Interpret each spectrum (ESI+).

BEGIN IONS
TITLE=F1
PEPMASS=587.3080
114.129 3
116.071 14 C5H10NO2+
117.075 3
178.051 5 C9H8NO3+
184.077 2
213.124 100 C10H17N2O3+
214.125 7
232.093 3
234.112 81
235.117 11
236.120 2
262.107 28
263.111 4
558.021 3
END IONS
Best ion formula, uncertain: C30H43N4O8+. Another ion of the same compound would help confirm this. Elutes at 4.0 min.

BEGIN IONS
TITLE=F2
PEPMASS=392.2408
133.101 23 C10H13+
145.102 27 C11H13+
147.117 27 C11H15+
149.133 26 C11H17+
172.098 24 C8H14NO3+
173.135 61
178.053 32
185.135 23
187.149 25 C14H19+
192.028 43
197.129 28
227.179 32
234.112 100 C13H16NO3+ loss of C9H18O2
271.205 36 C19H27O+ loss of C3H7NO4
END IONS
Best ion formula, uncertain: C22H34NO5+. Elutes at 3.9 min.

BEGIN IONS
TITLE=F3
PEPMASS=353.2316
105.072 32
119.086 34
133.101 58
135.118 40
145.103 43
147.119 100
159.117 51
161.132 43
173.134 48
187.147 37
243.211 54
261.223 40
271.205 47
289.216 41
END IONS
C20H33O5+; most likely C20H32O5 as [M+H]+. No structure assigned. Elutes at 4.1 min.

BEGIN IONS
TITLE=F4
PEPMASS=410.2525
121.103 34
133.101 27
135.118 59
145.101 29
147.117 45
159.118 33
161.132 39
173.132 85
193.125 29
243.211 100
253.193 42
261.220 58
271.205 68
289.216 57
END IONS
Best ion formula, uncertain: C22H36NO6+. Elutes at 3.7 min.

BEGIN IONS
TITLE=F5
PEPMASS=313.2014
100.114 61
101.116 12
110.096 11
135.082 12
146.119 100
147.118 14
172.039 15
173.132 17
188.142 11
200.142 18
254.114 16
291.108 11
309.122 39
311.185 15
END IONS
Fragments with one fitting formula: 147.118 C11H15+, 135.082 C9H11O+, 110.096 C7H12N+. Elutes at 3.4 min.

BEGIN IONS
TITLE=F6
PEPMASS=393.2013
133.104 11
145.102 11 C11H13+
159.115 9
161.133 7 C12H17+
166.051 12 C8H8NO3+
171.117 10 C13H15+
172.102 10
173.133 13 C13H17+
178.050 52 C9H8NO3+
197.132 8
234.112 100
235.116 10
271.207 15 C19H27O+ loss of CH2N2O5
391.210 18
END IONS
C20H29N2O6+; most likely C20H28N2O6 as [M+H]+. No structure assigned. This scan alone may not settle the call. Elutes at 3.8 min.

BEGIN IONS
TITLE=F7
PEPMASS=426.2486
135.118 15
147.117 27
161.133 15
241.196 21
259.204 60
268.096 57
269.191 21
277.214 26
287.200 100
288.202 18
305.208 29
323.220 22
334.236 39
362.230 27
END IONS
Best ion formula, uncertain: C22H36NO7+. Elutes at 4.1 min.

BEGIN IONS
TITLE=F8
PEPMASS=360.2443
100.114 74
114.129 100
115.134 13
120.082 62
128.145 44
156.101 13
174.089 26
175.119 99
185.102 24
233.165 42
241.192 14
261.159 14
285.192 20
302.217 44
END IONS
Fragments with one fitting formula: 128.145 C8H18N+, 120.082 C8H10N+, 114.129 C7H16N+. Often a marker: 120.082 (phenylalanine immonium); isomers are possible. Elutes at 3.7 min.

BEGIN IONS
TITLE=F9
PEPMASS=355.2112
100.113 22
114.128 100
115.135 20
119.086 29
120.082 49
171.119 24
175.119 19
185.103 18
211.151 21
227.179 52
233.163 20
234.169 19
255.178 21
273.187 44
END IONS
Fragments with one fitting formula: 120.082 C8H10N+, 119.086 C9H11+, 114.128 C7H16N+, 100.113 C6H14N+. Often a marker: 120.082 (phenylalanine immonium); isomers are possible. Elutes at 3.6 min.

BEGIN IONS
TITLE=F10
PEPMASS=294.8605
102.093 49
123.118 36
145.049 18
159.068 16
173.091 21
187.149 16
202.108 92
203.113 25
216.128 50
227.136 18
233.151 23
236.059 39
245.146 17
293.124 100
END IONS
Unknown. Elutes at 3.5 min.

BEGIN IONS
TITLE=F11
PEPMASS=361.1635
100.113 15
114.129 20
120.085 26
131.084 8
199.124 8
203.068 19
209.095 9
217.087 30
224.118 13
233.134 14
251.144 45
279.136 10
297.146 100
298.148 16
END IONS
Ion formula C20H25O6+; adduct and structure open. This scan alone may not settle the call. Elutes at 3.6 min.

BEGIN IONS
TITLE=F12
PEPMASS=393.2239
121.102 9 C9H13+
145.103 6 C11H13+
147.119 5
149.132 7
159.115 8
193.119 8
229.156 6 C14H22NaO+ loss of C6H12O5
229.196 18 C17H25+ loss of C3H9NaO6
257.189 44 C16H26NaO+ loss of C4H8O5
275.203 24 C18H27O2+ loss of C2H7NaO4
285.183 7 C17H26NaO2+ loss of C3H8O4
375.212 15
391.221 6
393.224 100
END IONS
C20H34NaO6+; most likely C20H34O6 as [M+Na]+. No structure assigned. Elutes at 4.1 min.
Possible structures for C20H34O6 [M+Na]+ (probability): grayanotoxin III, CC1(O)CC23CC(O)C4(O)C(CC(O)C4(C)C)C(C)(O)C2CCC1C3O: 0.17 | CC1(O)CC23CC1CCC2C(C)(O)C1CC(O)C(C)(C)C1(O)C(O)C3O: 0.04 | CC1(O)C2CCC3(O)CC2(CC(O)C2(O)C1CC(O)C2(C)C)CC3(C)O: 0.04 | CC1CCC2C(C)(CO)C(O)CCC2(C)C12CCC(CO)(CC(=O)O)O2: 0.03 | none of these: 0.72

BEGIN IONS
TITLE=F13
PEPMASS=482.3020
147.083 9
162.129 10 C11H16N+
190.159 7 C13H20N+
375.205 17
379.198 8
393.212 11
394.212 11
397.211 7
423.257 7
433.248 92 C27H33N2O3+ loss of CH7NO
434.252 30
451.259 100 C27H35N2O4+ loss of CH5N
452.259 50
482.303 45 C28H40N3O4+ (precursor)
END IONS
Best ion formula, uncertain: C28H40N3O4+. Elutes at 4.0 min.
Possible structures for C28H39N3O4 [M+H]+ (probability): Citrinadin B, CNC12CN3C(C)CCCC3CC1(O)C(C)(C)C1(C2)C(=O)Nc2c(C(=O)C3OC3(C)C)cccc21: 0.34 | none of these: 0.66

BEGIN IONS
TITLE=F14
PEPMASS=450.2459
199.147 2
202.106 4 C7H17NNaO4+
203.151 3
222.075 3 C9H13NNaO4+
229.123 3 C15H17O2+
257.147 2
258.083 3
317.105 3
375.209 6
414.227 4
432.238 41 C22H35NNaO6+ loss of H2O
433.236 5
448.242 3
450.246 100 C22H37NNaO7+ (precursor)
END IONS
Best ion formula, uncertain: C22H37NNaO7+. Elutes at 3.7 min.

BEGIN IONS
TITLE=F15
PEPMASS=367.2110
105.071 30
145.101 37 C11H13+
159.117 48 C12H15+
161.133 30 C12H17+
163.073 29
177.090 32
195.103 33 C11H15O3+ loss of C9H16O3
239.176 35
257.192 100 C18H25O+ loss of C2H6O5
275.200 38
285.185 72 C19H25O2+ loss of CH6O4
303.196 55 C19H27O3+ loss of CH2O2 + H2O
331.191 84 C20H27O4+ loss of 2 H2O
349.199 29
END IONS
C20H31O6+; most likely C20H30O6 as [M+H]+. No structure assigned. Elutes at 3.9 min.

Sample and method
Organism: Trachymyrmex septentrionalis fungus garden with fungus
MS platform: maXis
Run details: strain: JKS1884; material: fungus garden; extract: dichloromethane-methanol 2:1; method: C18 reverse phase, ESI positive, maXis Q-TOF
Study: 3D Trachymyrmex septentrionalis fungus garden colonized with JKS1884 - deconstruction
